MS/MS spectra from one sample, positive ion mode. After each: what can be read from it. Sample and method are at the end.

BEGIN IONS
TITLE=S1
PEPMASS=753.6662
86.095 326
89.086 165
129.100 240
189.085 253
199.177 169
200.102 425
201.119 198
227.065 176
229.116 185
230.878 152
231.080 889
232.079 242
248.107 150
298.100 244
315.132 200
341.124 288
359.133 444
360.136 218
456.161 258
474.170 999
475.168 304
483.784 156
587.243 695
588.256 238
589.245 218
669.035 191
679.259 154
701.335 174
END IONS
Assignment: Small ions: 86.095 C5H12N+. No formula scored well. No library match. Elutes at 449 s.

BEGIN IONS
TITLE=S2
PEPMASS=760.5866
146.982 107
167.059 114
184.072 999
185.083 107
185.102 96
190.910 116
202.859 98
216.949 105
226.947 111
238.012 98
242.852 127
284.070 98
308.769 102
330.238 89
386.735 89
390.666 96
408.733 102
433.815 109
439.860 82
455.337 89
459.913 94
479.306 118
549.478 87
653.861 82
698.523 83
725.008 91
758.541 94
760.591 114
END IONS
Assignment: Probably PC 34:1, C42H82NO8P, as [M+H]+. Elutes at 554 s.

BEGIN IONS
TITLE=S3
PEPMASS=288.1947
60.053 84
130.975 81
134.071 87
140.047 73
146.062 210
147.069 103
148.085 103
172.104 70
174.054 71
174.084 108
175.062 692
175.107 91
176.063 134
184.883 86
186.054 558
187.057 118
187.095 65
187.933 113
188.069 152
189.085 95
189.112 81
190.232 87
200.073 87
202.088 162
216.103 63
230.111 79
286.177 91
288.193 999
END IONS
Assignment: Ion formula probably C18H26NO2+. Elutes at 590 s.

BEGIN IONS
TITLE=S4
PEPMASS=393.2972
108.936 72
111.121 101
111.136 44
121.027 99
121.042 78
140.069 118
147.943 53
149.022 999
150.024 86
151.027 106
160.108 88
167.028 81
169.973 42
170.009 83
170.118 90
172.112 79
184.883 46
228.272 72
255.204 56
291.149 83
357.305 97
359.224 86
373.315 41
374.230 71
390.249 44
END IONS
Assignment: The ion is C22H42NaO4+. This scan alone may not settle the call. Elutes at 590 s.

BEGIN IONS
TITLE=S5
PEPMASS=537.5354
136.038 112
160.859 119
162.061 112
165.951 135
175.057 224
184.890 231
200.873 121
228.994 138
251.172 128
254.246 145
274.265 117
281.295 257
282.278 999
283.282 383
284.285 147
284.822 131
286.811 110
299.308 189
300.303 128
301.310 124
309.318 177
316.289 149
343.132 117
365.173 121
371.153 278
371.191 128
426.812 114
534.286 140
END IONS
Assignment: Ion formula probably C34H69N2O2+. Much of the strong signal is not assigned to this ion. Elutes at 629 s.

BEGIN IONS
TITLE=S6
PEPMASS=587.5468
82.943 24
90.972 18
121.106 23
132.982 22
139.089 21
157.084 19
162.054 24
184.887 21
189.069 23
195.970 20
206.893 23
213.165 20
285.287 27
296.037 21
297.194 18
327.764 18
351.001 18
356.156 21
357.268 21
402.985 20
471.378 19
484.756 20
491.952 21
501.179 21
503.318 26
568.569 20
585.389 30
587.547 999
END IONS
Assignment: Ion formula probably C36H72N2NaO2+. Another ion of the same compound would help confirm this. Elutes at 630 s.

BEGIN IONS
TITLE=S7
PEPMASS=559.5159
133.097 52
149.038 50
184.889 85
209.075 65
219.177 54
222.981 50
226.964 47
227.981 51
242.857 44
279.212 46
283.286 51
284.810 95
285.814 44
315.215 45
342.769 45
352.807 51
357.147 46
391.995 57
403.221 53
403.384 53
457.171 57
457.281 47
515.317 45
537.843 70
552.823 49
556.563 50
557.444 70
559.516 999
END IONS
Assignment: Ion formula probably C34H68N2NaO2+. Another ion of the same compound would help confirm this. Elutes at 631 s.

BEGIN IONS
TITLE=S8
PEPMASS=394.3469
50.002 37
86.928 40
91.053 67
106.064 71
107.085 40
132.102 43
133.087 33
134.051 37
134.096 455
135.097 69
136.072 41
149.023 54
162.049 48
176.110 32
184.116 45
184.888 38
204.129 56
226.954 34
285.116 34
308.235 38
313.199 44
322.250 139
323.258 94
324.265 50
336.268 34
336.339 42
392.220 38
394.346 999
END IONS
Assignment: Tentatively DODPA, CC(C)(C)CC(C)(C)c1ccc(Nc2ccc(C(C)(C)CC(C)(C)C)cc2)cc1 or a related isomer (C28H43N, [M+H]+). Likely class: Benzene and substituted derivatives. Elutes at 635 s.
Chance of each structure for C28H43N [M+H]+: 43% DODPA, CC(C)(C)CC(C)(C)c1ccc(Nc2ccc(C(C)(C)CC(C)(C)C)cc2)cc1; 6% CCC(C)CC(C)(C)c1ccc(Nc2ccc(C(C)(C)CC(C)(C)C)cc2)cc1; 51% none of these
Peak assignments: 394.346 C28H44N+ (precursor); 336.268 C24H34N+ loss of C4H10; 324.265 C23H34N+ loss of C5H10; 322.250 C23H32N+ loss of C5H12; 308.235 C22H30N+ loss of C6H14; 134.096 C9H12N+; 107.085 C8H11+; 106.064 C7H8N+; 91.053 C7H7+; 50.002 C3N+

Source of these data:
MS platform: maXis
Study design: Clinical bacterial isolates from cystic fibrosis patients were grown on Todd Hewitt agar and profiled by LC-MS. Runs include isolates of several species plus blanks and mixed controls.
Run details: run type: blank
Title: CF Strains Todd Hewitt Agar
Keywords: Cystic fibrosis, bacterial isolates
